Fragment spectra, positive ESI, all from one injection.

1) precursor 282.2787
282.2794 100 C18H36NO+ precursor
247.2424 37 C18H31+ (H2O + NH3 lost)
265.2529 32 C18H33O+ (NH3 lost)
97.1010 13 C7H13+ (C11H23NO lost)
135.1170 12 C10H15+ (C8H21NO lost)
149.1326 11 C11H17+ (C7H19NO lost)
114.0913 10 C6H12NO+ (C12H24 lost)
111.1168 9 C8H15+ (C10H21NO lost)
95.0854 8 C7H11+ (C11H25NO lost)
128.1072 8 C7H14NO+ (C11H22 lost)
163.1483 7
109.1012 7 C8H13+ (C10H23NO lost)
121.1012 7 C9H13+ (C9H23NO lost)
142.1228 7 C8H16NO+ (C10H20 lost)
100.0756 6 C5H10NO+ (C13H26 lost)
177.1641 5
156.1384 5 C9H18NO+ (C9H18 lost)
125.0962 5 C8H13O+ (C10H23N lost)
123.1169 5 C9H15+ (C9H21NO lost)
111.0805 5 C7H11O+ (C11H25N lost)
139.1119 5 C9H15O+ (C9H21N lost)
170.1541 4 C10H20NO+ (C8H16 lost)
191.1798 4
198.1855 4 C12H24NO+ (C6H12 lost)
212.2013 4 C13H26NO+ (C5H10 lost)
153.1275 4 C10H17O+ (C8H19N lost)
184.1698 3 C11H22NO+ (C7H14 lost)
151.1483 3 C11H19+ (C7H17NO lost)
Call: A weak lead: FA 18:1 amide, C18H35NO, [M+H]+. (p = 0.61). RT 6.4 min.

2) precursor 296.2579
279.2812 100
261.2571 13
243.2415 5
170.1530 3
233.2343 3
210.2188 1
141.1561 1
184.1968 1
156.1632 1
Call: Best ion formula, uncertain: C18H34NO2+. Much of the strong signal is not assigned to this ion. RT 4.6 min.

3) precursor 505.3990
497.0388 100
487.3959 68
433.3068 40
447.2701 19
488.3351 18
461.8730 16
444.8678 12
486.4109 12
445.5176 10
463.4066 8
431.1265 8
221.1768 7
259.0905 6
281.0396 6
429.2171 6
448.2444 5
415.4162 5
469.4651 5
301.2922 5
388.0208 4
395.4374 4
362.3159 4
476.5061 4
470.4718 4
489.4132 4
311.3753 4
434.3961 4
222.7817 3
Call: Best ion formula, uncertain: C30H53N2O4+. RT 16.5 min.

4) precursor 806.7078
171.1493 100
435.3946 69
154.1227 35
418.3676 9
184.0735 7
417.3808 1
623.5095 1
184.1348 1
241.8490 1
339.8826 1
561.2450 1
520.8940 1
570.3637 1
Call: Fragments with one fitting formula: 171.1493 C9H19N2O+, 154.1227 C9H16NO+. RT 13.9 min.

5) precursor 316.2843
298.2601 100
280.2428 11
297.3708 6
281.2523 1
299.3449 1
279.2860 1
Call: Best ion formula, uncertain: C18H38NO3+. Much of the strong signal is not assigned to this ion. RT 5.0 min.

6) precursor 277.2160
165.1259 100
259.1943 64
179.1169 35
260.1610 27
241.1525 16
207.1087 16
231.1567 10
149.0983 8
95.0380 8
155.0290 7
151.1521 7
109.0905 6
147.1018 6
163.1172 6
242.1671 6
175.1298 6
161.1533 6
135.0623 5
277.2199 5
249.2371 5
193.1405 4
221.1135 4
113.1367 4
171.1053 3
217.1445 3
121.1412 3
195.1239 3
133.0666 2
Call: No annotation. RT 3.8 min.

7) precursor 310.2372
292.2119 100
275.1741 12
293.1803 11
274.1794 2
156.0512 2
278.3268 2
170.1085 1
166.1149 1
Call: The ion is C18H32NO3+. A better scan would help confirm this. Much of the strong signal is not assigned to this ion. RT 4.6 min.

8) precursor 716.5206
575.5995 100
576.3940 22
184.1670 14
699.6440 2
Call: The ion is C39H75NO8P+. A better scan would help confirm this. Much of the strong signal is not assigned to this ion. RT 19.2 min.

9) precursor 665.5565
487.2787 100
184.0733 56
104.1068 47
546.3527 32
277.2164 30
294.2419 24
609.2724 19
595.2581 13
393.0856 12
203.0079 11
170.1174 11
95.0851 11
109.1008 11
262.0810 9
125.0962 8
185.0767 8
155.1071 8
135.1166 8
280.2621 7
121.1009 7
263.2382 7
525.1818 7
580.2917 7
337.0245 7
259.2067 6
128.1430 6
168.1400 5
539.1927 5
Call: Fragments with one fitting formula: 170.1174 C9H16NO2+, 155.1071 C9H15O2+, 135.1166 C10H15+, 128.1430 C8H18N+, 125.0962 C8H13O+, 121.1009 C9H13+, 109.1008 C8H13+, 104.1068 C5H14NO+, 95.0851 C7H11+. Possible markers: 104.1068 (choline). RT 8.9 min.

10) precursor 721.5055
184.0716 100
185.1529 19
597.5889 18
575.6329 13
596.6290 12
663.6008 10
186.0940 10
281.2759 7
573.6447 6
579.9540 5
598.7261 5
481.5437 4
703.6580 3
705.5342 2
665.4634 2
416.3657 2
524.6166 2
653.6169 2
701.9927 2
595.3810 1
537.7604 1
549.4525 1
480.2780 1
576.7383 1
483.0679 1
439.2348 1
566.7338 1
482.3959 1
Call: No annotation. RT 20.9 min.

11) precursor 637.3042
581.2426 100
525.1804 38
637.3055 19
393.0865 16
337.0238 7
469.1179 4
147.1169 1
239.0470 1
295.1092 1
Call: Formula candidates: C29H49O15+ (92% of fragment height). The first would be C29H48O15 as [M+H]+. Assuming C29H49O15+: fragments: 581.2426 C25H41O15+, 525.1804 C21H33O15+, 469.1179 C17H25O15+, 393.0865 C11H21O15+, 337.0238 C7H13O15+. Precursor loses C4H8 to 581.2426. RT 8.4 min.

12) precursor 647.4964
220.1310 100 C11H19NNaO2+
223.1180 32 C9H19O6+
180.0995 30 C8H15NNaO2+
206.1152 22 C10H17NNaO2+
194.1153 21 C9H17NNaO2+
647.4969 21 C36H68N2NaO6+ precursor
350.2301 19 C18H33NNaO4+
318.2401 18 C18H33NNaO2+
365.2409 17 C18H34N2NaO4+
320.2559 15 C18H35NNaO2+
351.2251 9 C17H32N2NaO4+
150.0890 8 C7H13NNaO+
209.1024 6 C8H17O6+
252.1206 4 C11H19NNaO4+
222.1101 4 C10H17NNaO3+
352.2459 4
519.3765 4
192.0997 4
280.1518 3
151.0969 3
224.1257 3
94.0261 2
334.2355 2
490.3868 2
136.0735 2
236.1256 2
137.0813 1
165.1123 1
Call: Best ion formula, uncertain: C36H68N2NaO6+. (p = 0.50). RT 8.5 min.

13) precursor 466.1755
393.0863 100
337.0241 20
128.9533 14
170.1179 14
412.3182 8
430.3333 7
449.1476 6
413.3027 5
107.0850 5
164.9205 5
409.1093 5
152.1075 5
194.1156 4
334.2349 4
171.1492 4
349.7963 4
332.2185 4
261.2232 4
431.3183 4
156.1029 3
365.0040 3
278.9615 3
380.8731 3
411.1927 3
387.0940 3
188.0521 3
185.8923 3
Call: Formula candidates: C28H24N3O4+ (48% of fragment height). The first would be C28H23N3O4 as [M+H]+. Assuming C28H24N3O4+: fragments: 449.1476 C28H21N2O4+, 393.0863 C24H13N2O4+, 152.1075 C9H14NO+, 107.0850 C8H11+. RT 2.9 min.

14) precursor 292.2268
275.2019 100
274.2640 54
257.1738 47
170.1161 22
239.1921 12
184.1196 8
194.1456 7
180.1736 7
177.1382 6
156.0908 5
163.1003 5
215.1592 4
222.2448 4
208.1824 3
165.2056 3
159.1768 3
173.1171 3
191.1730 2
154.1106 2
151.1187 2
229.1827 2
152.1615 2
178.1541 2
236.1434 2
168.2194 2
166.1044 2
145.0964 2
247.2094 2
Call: The ion is C18H30NO2+. RT 3.2 min.

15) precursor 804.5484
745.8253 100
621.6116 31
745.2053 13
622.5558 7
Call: The ion is C44H80NNaO8P+. A better scan would help confirm this. Much of the strong signal is not assigned to this ion. RT 18.5 min.

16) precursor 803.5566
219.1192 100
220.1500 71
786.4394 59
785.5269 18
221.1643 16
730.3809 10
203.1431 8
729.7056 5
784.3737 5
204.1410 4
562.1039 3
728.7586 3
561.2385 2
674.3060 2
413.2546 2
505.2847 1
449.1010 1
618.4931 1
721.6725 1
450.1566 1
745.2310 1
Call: Best ion formula, uncertain: C48H73N4O6+. What was isolated is the M+2 isotope of that ion. RT 14.4 min.

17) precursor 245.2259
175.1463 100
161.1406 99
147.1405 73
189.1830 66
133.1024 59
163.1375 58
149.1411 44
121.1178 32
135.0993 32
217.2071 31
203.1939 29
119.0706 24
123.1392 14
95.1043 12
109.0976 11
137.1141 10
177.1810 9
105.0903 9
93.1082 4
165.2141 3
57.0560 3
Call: The ion is C18H29+. May be an in-source fragment. Much of the strong signal is not assigned to this ion. RT 6.7 min.

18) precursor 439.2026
383.1402 100 C22H24O4P+ (C4H8 lost)
327.0775 62 C18H16O4P+ (C8H16 lost)
439.2020 56 C26H32O4P+ precursor
154.1226 2
357.1479 1
420.3905 1
171.1490 1
Call: Ion C26H32O4P+, likely [M+H]+ of C26H31O4P; structure open. (p = 0.77). RT 15.1 min.
Chance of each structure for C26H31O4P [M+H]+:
  30% bis(4-tert-butylphenyl) phenyl phosphate, CC(C)(C)c1ccc(OP(=O)(Oc2ccccc2)Oc2ccc(C(C)(C)C)cc2)cc1
  12% bis(2-tert-butylphenyl) phenyl phosphate, CC(C)(C)c1ccccc1OP(=O)(Oc1ccccc1)Oc1ccccc1C(C)(C)C
  3% (2,4-ditert-butylphenyl) diphenyl phosphate, CC(C)(C)c1ccc(OP(=O)(Oc2ccccc2)Oc2ccccc2)c(C(C)(C)C)c1
  55% other

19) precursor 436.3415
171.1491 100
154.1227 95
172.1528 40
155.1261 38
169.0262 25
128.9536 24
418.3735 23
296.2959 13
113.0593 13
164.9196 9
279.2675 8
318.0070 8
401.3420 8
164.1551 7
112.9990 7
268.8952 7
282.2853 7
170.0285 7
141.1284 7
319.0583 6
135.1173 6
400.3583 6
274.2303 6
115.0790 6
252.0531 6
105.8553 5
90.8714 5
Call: Best ion formula, uncertain: C26H46NO4+. Much of the strong signal is not assigned to this ion. RT 11.7 min.

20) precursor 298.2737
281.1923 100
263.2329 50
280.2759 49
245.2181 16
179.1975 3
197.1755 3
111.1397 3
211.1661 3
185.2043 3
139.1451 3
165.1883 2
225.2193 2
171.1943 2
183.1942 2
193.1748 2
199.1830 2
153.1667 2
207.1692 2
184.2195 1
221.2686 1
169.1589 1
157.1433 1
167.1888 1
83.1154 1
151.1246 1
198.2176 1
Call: Best ion formula, uncertain: C18H36NO2+. Much of the strong signal is not assigned to this ion. RT 4.8 min.

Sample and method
Sample origin: Homo sapiens
Sample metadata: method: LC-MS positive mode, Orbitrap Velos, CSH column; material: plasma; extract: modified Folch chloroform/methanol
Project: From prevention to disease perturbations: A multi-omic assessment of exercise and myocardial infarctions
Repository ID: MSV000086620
